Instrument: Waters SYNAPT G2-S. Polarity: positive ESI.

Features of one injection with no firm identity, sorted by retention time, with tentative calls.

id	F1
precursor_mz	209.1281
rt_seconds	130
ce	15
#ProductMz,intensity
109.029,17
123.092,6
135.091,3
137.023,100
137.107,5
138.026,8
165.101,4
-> Tentative composition C11H17N2O2+. The call may need more than this one scan. Some main peaks are unassigned, so the spectrum may be mixed.

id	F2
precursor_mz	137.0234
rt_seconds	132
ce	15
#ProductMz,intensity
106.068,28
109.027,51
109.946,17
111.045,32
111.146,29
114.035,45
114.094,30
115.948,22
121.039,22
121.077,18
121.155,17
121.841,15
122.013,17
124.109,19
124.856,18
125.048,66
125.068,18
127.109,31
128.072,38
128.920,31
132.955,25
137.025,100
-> No annotation.

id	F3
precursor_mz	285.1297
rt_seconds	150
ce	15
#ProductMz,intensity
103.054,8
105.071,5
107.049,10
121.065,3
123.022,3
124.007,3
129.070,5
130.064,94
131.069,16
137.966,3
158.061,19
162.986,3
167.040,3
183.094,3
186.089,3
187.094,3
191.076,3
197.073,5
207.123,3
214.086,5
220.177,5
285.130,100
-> Small ions: 105.071 C8H9+, 103.054 C8H7+.
